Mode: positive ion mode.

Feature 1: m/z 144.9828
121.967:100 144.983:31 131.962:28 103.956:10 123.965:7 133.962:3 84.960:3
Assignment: Reads as inorganic or metal-containing ion. It comes off at 577 s.

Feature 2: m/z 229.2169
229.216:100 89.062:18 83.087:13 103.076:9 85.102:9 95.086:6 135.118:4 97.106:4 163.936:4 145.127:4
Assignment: Fragments with one fitting formula: 85.102 C6H13+, 83.087 C6H11+. It comes off at 594 s.

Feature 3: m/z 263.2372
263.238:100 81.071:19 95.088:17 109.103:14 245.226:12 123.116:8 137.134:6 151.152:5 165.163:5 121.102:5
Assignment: Ion formula C18H31O+; adduct and structure open. A better scan would help confirm this. It comes off at 586 s.

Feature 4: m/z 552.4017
184.074:100[C5H15NO4P+] 552.402:41[C28H59NO7P+ precursor] 104.109:10 185.077:7 124.999:6 86.097:5[C5H12N+]
Assignment: A weak lead: LPC 20:0, C28H58NO7P, [M+H]+. A better scan would help confirm this. It comes off at 591 s.

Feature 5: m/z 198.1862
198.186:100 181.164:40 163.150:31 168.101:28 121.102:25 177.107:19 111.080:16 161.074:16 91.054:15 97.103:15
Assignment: Tentative composition C12H24NO+. Some main peaks are unassigned, so the spectrum may be mixed. It comes off at 592 s.

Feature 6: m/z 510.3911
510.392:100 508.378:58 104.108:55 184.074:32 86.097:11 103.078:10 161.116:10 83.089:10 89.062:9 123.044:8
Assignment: C26H57NO6P+; most likely C26H56NO6P as [M+H]+. No structure assigned. It comes off at 568 s.

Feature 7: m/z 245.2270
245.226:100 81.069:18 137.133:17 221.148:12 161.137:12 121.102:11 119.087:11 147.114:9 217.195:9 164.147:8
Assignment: Fragments with one fitting formula: 137.133 C10H17+, 121.102 C9H13+, 119.087 C9H11+, 81.069 C6H9+. It comes off at 585 s.

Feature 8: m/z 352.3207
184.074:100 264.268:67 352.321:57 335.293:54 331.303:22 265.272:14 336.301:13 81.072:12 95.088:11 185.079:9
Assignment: No annotation. It comes off at 597 s.

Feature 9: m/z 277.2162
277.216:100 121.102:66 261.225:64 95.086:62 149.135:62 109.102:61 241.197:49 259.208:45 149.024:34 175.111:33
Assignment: Ion formula C18H29O2+; adduct and structure open. It comes off at 567 s.

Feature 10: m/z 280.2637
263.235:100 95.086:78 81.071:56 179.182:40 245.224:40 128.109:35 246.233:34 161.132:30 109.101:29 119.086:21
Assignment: Fragments with one fitting formula: 109.101 C8H13+, 95.086 C7H11+, 81.071 C6H9+. It comes off at 601 s.

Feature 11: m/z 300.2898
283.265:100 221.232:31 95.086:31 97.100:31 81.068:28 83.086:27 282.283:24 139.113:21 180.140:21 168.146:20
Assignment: Mass differences fit NH3 to 283.265. Fragments with one fitting formula: 95.086 C7H11+, 83.086 C6H11+. It comes off at 576 s.

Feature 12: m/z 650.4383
184.075:100[C5H15NO4P+] 650.440:60[C33H65NO9P+ precursor] 125.002:14 185.076:10 648.436:6 86.098:4[C5H12N+] 264.272:3
Assignment: A weak lead: PC 25:1;O, C33H64NO9P, [M+H]+. It comes off at 579 s.

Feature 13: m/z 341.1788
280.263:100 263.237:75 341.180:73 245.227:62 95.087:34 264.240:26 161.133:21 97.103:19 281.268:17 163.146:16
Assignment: Fragments with one fitting formula: 161.133 C12H17+, 97.103 C7H13+, 95.087 C7H11+. It comes off at 591 s.

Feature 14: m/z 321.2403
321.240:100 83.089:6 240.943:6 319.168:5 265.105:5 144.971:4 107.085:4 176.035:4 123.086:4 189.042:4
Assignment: Ion formula C18H34NaO3+; adduct and structure open. Another ion of the same compound would help confirm this. It comes off at 569 s.

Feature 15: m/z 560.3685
280.265:100[C18H34NO+] 263.239:77[C18H31O+] 245.226:35 281.268:33 560.372:20[C27H56NNaO7P+ precursor] 264.241:18 137.134:14[C10H17+] 175.149:13[C13H19+] 104.107:13[C5H14NO+] 163.147:12
Assignment: A weak lead: LPC 19:0, C27H56NO7P, [M+Na]+. A better scan would help confirm this. It comes off at 577 s.

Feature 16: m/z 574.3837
574.387:100[C28H58NNaO7P+ precursor] 104.107:62[C5H14NO+] 515.312:58[C25H49NaO7P+ (C3H9N lost)] 184.074:50 516.314:34 146.981:10 439.318:9 369.335:8 458.240:7 391.663:7
Assignment: Likely the lipid LPC 20:0 (C28H58NO7P, [M+Na]+). It comes off at 600 s.

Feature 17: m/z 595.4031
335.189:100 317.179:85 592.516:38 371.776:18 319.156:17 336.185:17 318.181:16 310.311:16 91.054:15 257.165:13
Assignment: Fragments with one fitting formula: 91.054 C7H7+. Commonly read as 91.054 (benzyl or tropylium), though other structures fit. It comes off at 594 s.

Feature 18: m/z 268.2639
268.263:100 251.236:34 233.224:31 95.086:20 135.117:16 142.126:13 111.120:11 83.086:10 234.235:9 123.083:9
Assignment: Fragments with one fitting formula: 95.086 C7H11+, 83.086 C6H11+. It comes off at 589 s.

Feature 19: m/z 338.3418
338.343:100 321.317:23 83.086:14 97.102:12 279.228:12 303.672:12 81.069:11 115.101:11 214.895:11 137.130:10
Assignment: Tentative composition C22H44NO+. It comes off at 562 s.

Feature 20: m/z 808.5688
184.074:100[C5H15NO4P+] 808.575:19 185.078:5 125.001:5[C2H6O4P+] 806.568:3 790.556:3
Assignment: C42H83NO11P+; most likely C42H82NO11P as [M+H]+. No structure assigned. A better scan would help confirm this. It comes off at 581 s.
Structure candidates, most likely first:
  CCCCCCCCCCCCCCCC(=O)OCC(COP(=O)([O-])OCC[N+](C)(C)C)OC(=O)CCCCCCCC1OOC(CCCCCCCC)O1 as [M+H]+, p=0.31
  CCCCCCCCCCCCCCCC(=O)OCC(COP(=O)(O)OCC[N+](C)(C)C)OC(=O)CCCCCCCC1OOOC1CCCCCCCC as [M]+, p=0.05
  not listed, p=0.64

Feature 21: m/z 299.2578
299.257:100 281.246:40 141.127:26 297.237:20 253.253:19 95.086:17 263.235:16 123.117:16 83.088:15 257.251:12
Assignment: Mass differences fit CH2O2 to 253.253. Fragments with one fitting formula: 123.117 C9H15+, 95.086 C7H11+. It comes off at 569 s.

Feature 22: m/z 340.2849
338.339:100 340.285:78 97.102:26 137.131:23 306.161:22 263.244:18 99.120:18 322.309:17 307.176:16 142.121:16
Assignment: Tentative composition C20H38NO3+. Some main peaks are unassigned, so the spectrum may be mixed. It comes off at 575 s.

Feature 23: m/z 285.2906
285.291:100[C17H37N2O+ precursor] 130.160:20[C8H20N+] 268.270:2 97.067:2 127.060:1 147.053:1 117.957:1 247.228:1 131.153:1 210.087:1
Assignment: Tentative composition C17H37N2O+. It comes off at 580 s.
Structure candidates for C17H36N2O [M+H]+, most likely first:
  9-amino-N-octylnonanamide, CCCCCCCCNC(=O)CCCCCCCCN, p=0.06
  1,3-bis(2-ethylhexyl)urea, CCCCC(CC)CNC(=O)NCC(CC)CCCC, p=0.04
  not listed, p=0.90

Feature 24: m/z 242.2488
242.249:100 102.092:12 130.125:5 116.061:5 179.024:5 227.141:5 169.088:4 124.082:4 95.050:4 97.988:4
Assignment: Fragments with one fitting formula: 102.092 C5H12NO+. It comes off at 573 s.

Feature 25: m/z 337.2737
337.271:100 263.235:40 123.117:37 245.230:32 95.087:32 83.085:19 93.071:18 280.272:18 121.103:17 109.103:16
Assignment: Fragments with one fitting formula: 121.103 C9H13+, 95.087 C7H11+, 83.085 C6H11+. It comes off at 589 s.

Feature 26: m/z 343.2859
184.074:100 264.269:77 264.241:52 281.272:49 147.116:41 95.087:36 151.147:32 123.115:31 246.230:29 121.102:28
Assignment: Fragments with one fitting formula: 121.102 C9H13+. It comes off at 585 s.

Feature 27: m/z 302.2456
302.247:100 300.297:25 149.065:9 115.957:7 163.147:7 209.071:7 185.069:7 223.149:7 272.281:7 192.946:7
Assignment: Ion formula C18H33NNaO+; adduct and structure open. Another ion of the same compound would help confirm this. It comes off at 582 s.

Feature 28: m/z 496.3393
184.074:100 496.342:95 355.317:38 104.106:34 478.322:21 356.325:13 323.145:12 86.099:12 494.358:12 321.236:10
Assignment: Ion formula C24H51NO7P+; adduct and structure open. It comes off at 569 s.

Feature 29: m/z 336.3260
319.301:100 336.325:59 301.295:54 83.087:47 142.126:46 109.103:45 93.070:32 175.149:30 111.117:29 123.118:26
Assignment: Mass differences fit NH3 to 319.301. Fragments with one fitting formula: 123.118 C9H15+, 109.103 C8H13+, 93.070 C7H9+, 83.087 C6H11+. It comes off at 581 s.

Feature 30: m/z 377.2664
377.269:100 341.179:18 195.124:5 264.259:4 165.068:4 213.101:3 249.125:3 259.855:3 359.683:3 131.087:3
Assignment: Ion formula C21H38NaO4+; adduct and structure open. Another ion of the same compound would help confirm this. It comes off at 591 s.

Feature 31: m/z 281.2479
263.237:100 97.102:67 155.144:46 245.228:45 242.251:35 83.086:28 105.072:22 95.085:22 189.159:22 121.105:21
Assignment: Ion formula C18H33O2+; adduct and structure open. It comes off at 572 s.

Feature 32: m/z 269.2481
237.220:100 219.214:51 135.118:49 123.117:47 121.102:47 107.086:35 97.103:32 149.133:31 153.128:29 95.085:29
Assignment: Ion formula C17H33O2+; adduct and structure open. Some main peaks are unassigned, so the spectrum may be mixed. It comes off at 571 s.

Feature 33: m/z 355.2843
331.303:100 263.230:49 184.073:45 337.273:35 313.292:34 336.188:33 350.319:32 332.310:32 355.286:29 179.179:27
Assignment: No annotation. It comes off at 591 s.

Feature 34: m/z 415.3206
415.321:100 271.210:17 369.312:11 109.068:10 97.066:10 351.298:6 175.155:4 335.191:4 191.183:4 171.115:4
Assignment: Ion formula C27H43O3+; adduct and structure open. It comes off at 592 s.

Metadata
Sample origin: Mus musculus
Instrument: maXis 4G
Preparation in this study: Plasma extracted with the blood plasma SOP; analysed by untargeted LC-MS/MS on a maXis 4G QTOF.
Group: germ-free mouse
Title: Nobel twin study blood plasma
